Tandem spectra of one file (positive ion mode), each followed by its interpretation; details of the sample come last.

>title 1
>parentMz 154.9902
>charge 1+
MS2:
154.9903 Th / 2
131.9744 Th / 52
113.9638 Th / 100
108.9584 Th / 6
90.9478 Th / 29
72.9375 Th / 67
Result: Likely inorganic or metal-containing ion. Confidence 0.80. tR 324 s.

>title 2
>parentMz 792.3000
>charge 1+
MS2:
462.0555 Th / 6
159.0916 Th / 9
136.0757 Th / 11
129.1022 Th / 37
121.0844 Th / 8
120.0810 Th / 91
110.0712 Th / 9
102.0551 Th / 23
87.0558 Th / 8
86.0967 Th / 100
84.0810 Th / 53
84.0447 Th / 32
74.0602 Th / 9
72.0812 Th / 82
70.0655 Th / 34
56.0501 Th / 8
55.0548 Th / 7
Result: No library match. No confident formula. tR 255 s.

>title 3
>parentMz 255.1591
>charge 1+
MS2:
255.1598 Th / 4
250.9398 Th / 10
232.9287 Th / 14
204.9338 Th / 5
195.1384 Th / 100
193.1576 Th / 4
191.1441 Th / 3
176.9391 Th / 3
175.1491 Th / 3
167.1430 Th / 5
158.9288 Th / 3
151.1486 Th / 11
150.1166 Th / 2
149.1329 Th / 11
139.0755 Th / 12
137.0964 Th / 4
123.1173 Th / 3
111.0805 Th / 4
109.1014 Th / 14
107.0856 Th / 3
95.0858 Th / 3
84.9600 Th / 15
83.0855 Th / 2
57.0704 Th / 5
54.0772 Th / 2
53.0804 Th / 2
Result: Ion C14H23O4+, likely [M+H]+ of C14H22O4; structure open. Confidence 0.90. tR 285 s.
Fragment ions: 255.1598 = C14H23O4+ (precursor); 195.1384 = C12H19O2+ (C2H4O2 lost); 167.1430 = C11H19O+ (C3H4O3 lost); 151.1486 = C11H19+; 149.1329 = C11H17+; 139.0755 = C8H11O2+; 137.0964 = C9H13O+; 109.1014 = C8H13+; 57.0704 = C4H9+

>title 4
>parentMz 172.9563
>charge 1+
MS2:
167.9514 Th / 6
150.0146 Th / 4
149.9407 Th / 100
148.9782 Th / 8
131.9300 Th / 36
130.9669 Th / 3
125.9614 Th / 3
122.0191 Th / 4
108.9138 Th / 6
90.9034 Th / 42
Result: Likely inorganic or metal-containing ion. Confidence 0.80. tR 349 s.

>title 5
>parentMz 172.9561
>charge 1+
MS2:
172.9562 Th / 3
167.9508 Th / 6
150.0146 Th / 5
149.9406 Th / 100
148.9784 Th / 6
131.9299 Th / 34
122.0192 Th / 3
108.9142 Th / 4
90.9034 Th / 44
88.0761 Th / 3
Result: Likely inorganic or metal-containing ion. Confidence 0.80. tR 305 s.

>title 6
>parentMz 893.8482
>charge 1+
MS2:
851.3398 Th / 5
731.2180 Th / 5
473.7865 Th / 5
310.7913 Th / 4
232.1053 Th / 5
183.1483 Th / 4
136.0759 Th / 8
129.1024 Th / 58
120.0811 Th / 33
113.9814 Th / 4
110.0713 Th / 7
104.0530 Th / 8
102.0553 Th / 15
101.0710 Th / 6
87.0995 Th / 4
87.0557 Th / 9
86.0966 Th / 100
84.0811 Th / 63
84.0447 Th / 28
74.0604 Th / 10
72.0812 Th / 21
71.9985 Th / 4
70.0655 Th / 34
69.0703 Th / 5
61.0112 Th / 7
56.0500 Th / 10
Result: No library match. No confident formula. tR 257 s.

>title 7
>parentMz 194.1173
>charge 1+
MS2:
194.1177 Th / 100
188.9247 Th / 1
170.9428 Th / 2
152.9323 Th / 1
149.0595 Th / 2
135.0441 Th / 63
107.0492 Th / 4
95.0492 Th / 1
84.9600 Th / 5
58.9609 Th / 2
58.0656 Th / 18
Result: Tentatively (4-carboxyphenyl)methyl-trimethylazanium, C[N+](C)(C)Cc1ccc(C(=O)O)cc1 (C11H16NO2, [M]+). Confidence 0.57. tR 338 s.
Candidates for C11H16NO2 [M]+, with the chance of each: (4-carboxyphenyl)methyl-trimethylazanium, C[N+](C)(C)Cc1ccc(C(=O)O)cc1: 57%; (3-carboxyphenyl)methyl-trimethylazanium, C[N+](C)(C)Cc1cccc(C(=O)O)c1: 6%; other: 37%
Fragment ions: 194.1177 = C11H16NO2+ (precursor); 135.0441 = C8H7O2+ (C3H9N lost); 107.0492 = C7H7O+ (C4H9NO lost); 58.0656 = C3H8N+

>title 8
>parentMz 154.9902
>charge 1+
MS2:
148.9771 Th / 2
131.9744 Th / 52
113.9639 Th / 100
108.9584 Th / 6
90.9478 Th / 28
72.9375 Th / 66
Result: Likely inorganic or metal-containing ion. Confidence 0.80. tR 354 s.

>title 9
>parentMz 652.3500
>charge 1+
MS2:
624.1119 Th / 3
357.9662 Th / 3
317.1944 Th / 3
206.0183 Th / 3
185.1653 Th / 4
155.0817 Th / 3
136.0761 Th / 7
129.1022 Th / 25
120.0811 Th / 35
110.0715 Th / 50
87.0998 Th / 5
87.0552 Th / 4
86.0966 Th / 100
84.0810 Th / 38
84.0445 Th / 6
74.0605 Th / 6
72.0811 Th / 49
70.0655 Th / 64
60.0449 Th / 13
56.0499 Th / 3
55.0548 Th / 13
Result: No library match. No confident formula. tR 270 s.

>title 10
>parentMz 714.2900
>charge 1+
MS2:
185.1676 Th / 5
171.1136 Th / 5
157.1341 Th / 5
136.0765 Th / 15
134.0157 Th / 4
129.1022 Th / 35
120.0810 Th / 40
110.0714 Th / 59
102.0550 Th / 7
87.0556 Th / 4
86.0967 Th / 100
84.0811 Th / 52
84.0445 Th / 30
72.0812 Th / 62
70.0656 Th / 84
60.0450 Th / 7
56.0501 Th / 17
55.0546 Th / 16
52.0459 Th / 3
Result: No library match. No confident formula. tR 280 s.

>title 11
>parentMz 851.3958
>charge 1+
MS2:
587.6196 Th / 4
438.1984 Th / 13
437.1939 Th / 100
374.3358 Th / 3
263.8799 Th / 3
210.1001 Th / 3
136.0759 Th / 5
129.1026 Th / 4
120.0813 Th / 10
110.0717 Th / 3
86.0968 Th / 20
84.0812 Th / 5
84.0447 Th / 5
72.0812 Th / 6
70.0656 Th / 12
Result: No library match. No confident formula. tR 332 s.

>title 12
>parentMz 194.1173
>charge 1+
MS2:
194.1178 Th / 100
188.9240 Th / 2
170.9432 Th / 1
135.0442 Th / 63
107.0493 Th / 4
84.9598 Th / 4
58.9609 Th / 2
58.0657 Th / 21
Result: Tentatively (4-carboxyphenyl)methyl-trimethylazanium, C[N+](C)(C)Cc1ccc(C(=O)O)cc1 (C11H16NO2, [M]+). Confidence 0.57. tR 277 s.
Candidates for C11H16NO2 [M]+, with the chance of each: (4-carboxyphenyl)methyl-trimethylazanium, C[N+](C)(C)Cc1ccc(C(=O)O)cc1: 57%; (3-carboxyphenyl)methyl-trimethylazanium, C[N+](C)(C)Cc1cccc(C(=O)O)c1: 6%; other: 37%
Fragment ions: 194.1178 = C11H16NO2+ (precursor); 135.0442 = C8H7O2+ (C3H9N lost); 107.0493 = C7H7O+ (C4H9NO lost); 58.0657 = C3H8N+

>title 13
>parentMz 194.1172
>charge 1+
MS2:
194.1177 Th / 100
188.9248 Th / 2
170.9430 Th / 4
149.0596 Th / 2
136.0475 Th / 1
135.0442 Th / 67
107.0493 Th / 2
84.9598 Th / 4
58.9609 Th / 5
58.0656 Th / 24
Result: Tentatively (4-carboxyphenyl)methyl-trimethylazanium, C[N+](C)(C)Cc1ccc(C(=O)O)cc1 (C11H16NO2, [M]+). Confidence 0.56. tR 308 s.
Candidates for C11H16NO2 [M]+, with the chance of each: (4-carboxyphenyl)methyl-trimethylazanium, C[N+](C)(C)Cc1ccc(C(=O)O)cc1: 56%; (3-carboxyphenyl)methyl-trimethylazanium, C[N+](C)(C)Cc1cccc(C(=O)O)c1: 6%; other: 38%
Fragment ions: 194.1177 = C11H16NO2+ (precursor); 135.0442 = C8H7O2+ (C3H9N lost); 58.0656 = C3H8N+

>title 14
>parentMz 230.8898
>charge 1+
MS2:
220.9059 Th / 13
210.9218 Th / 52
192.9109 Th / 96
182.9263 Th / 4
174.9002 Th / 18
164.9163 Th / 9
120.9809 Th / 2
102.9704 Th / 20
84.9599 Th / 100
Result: Likely inorganic or metal-containing ion. Confidence 0.80. tR 306 s.

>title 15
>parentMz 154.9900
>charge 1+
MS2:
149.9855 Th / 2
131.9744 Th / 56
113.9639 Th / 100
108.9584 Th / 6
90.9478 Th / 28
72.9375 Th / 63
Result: Likely inorganic or metal-containing ion. Confidence 0.80. tR 293 s.

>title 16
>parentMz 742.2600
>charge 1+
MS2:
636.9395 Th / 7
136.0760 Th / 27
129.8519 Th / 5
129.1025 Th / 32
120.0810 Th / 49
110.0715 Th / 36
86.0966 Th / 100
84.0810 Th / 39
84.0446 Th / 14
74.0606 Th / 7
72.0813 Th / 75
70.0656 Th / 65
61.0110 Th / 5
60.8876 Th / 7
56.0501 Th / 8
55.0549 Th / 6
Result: Ion formula probably C39H40N3O12+. Another ion of the same compound would help confirm this. Confidence 0.61. tR 289 s.
Fragment ions: 136.0760 = C8H10NO+; 129.1025 = C6H13N2O+; 120.0810 = C8H10N+; 110.0715 = C5H8N3+; 86.0966 = C5H12N+; 84.0810 = C5H10N+; 84.0446 = C4H6NO+; 74.0606 = C3H8NO+; 72.0813 = C4H10N+; 70.0656 = C4H8N+; 56.0501 = C3H6N+; 55.0549 = C4H7+

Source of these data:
Acquired on: Q Exactive
This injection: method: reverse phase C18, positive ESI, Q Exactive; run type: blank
Data set: ABX 3D Mouse Plates 1-16
Keywords: 3DMouse
